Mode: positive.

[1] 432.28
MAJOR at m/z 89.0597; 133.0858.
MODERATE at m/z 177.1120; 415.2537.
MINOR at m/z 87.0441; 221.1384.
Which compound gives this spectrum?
By mass alone: 133.0858 C6H13O3+, 89.0597 C4H9O2+, 87.0441 C4H7O2+. Formula: undetermined. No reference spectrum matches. Elutes at 3.9 min.

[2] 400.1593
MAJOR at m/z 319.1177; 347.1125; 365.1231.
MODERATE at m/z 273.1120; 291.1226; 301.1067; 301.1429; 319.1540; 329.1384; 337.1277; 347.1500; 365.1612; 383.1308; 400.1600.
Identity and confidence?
Formula: undetermined. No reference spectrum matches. Elutes at 4.1 min.

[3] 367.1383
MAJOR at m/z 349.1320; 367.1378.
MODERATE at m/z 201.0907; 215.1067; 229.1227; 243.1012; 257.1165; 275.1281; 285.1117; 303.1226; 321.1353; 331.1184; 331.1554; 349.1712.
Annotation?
Formula: undetermined. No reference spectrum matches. Elutes at 4.0 min.

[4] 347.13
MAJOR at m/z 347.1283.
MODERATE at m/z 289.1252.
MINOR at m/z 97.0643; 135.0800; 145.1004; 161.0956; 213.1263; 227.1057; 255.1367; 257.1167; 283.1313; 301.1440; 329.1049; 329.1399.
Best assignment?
Formula: undetermined. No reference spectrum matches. Elutes at 3.9 min.

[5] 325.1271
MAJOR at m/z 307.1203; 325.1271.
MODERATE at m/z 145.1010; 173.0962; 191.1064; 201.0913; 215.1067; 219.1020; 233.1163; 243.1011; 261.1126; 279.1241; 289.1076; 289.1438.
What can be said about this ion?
By mass alone: 145.1010 C11H13+. Formula: undetermined. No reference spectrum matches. Elutes at 4.0 min.

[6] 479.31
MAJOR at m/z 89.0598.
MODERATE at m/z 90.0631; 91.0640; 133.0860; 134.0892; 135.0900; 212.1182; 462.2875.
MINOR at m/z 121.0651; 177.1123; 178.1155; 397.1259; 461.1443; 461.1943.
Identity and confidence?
By mass alone: 133.0860 C6H13O3+, 121.0651 C8H9O+, 89.0598 C4H9O2+. Formula: undetermined. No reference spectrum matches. Elutes at 4.1 min.

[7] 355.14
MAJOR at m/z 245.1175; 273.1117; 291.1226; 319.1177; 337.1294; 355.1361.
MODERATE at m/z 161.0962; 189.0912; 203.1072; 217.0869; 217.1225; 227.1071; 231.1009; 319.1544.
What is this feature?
Formula: undetermined. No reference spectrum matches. Elutes at 4.1 min.

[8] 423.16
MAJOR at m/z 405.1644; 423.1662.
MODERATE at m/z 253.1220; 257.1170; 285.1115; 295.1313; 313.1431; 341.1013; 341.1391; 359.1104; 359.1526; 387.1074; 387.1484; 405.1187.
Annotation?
Formula: undetermined. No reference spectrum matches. Elutes at 4.0 min.

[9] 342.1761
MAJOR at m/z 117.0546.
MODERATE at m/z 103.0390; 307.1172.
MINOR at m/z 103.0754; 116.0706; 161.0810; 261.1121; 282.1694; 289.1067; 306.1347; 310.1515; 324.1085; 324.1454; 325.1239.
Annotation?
By mass alone: 161.0810 C7H13O4+, 117.0546 C5H9O3+, 116.0706 C5H10NO2+, 103.0754 C5H11O2+, 103.0390 C4H7O3+. Formula: undetermined. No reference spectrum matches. Elutes at 3.9 min.

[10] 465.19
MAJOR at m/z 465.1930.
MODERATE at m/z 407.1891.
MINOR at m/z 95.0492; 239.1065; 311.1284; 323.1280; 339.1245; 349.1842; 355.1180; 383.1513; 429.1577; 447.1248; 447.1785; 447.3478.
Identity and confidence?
By mass alone: 95.0492 C6H7O+. Formula: undetermined. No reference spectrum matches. Elutes at 4.1 min.

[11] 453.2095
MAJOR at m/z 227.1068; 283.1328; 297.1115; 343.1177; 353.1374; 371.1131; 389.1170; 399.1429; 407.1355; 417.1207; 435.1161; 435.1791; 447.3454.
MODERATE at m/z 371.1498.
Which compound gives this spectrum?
Possibly a dimer of the ion at 227.1068. Formula: undetermined. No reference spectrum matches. Elutes at 3.9 min.

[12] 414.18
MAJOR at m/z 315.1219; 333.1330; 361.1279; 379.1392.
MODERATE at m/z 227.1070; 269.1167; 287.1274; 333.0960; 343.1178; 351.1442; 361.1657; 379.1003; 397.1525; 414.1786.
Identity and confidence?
Likely metal adduct ion. Estimated probability 0.75. Elutes at 3.9 min.

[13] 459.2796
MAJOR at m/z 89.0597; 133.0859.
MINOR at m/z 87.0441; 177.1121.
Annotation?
By mass alone: 133.0859 C6H13O3+, 89.0597 C4H9O2+, 87.0441 C4H7O2+. Formula: undetermined. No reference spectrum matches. Elutes at 4.1 min.

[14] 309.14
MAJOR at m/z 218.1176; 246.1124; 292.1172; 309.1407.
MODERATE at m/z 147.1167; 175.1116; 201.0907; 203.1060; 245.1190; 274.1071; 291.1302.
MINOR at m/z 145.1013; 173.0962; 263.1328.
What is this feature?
By mass alone: 145.1013 C11H13+. Formula: undetermined. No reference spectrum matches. Elutes at 3.9 min.

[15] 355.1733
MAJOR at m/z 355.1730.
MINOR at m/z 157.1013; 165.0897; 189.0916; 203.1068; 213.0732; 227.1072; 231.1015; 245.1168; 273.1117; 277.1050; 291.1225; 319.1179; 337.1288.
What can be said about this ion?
By mass alone: 157.1013 C12H13+. Formula: undetermined. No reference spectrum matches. Elutes at 4.0 min.

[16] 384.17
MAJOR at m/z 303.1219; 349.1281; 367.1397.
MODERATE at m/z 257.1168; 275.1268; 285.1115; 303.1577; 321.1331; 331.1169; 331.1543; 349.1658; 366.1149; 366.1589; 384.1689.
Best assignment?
Likely metal adduct ion. This scan alone may not settle the call. Estimated probability 0.57. Elutes at 4.1 min.

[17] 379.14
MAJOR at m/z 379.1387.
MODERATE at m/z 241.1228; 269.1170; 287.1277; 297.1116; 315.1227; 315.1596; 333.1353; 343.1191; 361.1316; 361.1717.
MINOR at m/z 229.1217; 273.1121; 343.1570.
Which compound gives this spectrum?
Formula: undetermined. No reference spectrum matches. Elutes at 4.0 min.

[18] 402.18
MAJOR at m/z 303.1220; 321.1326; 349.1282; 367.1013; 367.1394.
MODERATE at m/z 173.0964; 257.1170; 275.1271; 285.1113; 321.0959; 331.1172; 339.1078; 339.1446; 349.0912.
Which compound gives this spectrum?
Likely metal adduct ion. Estimated probability 0.85. Elutes at 3.9 min.

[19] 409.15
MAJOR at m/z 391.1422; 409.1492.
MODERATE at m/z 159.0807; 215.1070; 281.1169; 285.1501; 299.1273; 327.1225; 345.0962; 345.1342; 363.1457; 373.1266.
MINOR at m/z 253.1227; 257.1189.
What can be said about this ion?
Formula: undetermined. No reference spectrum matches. Elutes at 3.9 min.

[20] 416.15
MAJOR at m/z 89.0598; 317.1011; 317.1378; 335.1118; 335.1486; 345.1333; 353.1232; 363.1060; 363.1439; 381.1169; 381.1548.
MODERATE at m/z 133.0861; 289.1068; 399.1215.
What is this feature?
By mass alone: 133.0861 C6H13O3+, 89.0598 C4H9O2+. Formula: undetermined. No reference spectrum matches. Elutes at 3.9 min.

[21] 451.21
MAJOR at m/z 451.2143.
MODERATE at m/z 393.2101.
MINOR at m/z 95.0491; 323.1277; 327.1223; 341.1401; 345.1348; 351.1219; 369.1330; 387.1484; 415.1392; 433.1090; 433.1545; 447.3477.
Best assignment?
By mass alone: 95.0491 C6H7O+. Formula: undetermined. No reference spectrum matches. Elutes at 4.0 min.

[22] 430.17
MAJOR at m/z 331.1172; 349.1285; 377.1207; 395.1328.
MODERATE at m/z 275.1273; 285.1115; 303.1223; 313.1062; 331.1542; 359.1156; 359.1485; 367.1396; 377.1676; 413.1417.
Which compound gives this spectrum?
Formula: undetermined. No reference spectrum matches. Elutes at 4.0 min.

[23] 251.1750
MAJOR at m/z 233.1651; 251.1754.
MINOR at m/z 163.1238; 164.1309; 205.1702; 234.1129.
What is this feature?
Formula: undetermined. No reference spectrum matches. Elutes at 4.1 min.

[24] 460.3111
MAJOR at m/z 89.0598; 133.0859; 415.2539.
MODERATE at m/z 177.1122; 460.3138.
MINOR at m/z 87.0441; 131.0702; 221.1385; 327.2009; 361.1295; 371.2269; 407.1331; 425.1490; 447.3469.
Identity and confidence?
By mass alone: 133.0859 C6H13O3+, 89.0598 C4H9O2+, 87.0441 C4H7O2+. Formula: undetermined. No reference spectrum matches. Elutes at 3.9 min.

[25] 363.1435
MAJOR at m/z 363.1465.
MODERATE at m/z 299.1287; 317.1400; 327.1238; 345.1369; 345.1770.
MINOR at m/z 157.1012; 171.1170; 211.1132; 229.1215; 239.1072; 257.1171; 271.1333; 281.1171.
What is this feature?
By mass alone: 171.1170 C13H15+, 157.1012 C12H13+. Formula: undetermined. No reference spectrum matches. Elutes at 4.0 min.

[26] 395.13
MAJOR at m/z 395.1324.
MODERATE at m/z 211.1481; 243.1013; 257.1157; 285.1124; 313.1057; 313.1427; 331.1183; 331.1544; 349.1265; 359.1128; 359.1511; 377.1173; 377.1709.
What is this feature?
Formula: undetermined. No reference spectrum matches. Elutes at 4.1 min.

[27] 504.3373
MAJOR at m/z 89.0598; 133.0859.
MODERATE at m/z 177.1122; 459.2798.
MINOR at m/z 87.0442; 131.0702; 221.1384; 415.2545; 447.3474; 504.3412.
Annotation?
By mass alone: 133.0859 C6H13O3+, 89.0598 C4H9O2+, 87.0442 C4H7O2+. Formula: undetermined. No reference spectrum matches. Elutes at 4.1 min.

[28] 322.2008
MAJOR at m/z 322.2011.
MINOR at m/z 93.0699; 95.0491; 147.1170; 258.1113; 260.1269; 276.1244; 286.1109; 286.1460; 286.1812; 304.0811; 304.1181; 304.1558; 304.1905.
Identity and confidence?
By mass alone: 147.1170 C11H15+, 95.0491 C6H7O+, 93.0699 C7H9+. Formula: undetermined. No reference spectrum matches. Elutes at 4.0 min.

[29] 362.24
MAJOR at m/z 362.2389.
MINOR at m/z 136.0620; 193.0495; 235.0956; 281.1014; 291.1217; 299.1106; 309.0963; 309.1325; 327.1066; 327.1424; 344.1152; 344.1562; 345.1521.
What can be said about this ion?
By mass alone: 136.0620 C5H6N5+. Formula: undetermined. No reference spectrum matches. Elutes at 3.9 min.

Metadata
Source given for the study: environmental samples
Instrument: Q Exactive
Preparation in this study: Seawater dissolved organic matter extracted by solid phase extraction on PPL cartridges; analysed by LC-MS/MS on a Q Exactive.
Sample: material: coral reef seawater dissolved organic matter; setting: coral reef; extract: PPL solid phase extraction
Dataset: Coral Reef DOM - HRAMP
Repository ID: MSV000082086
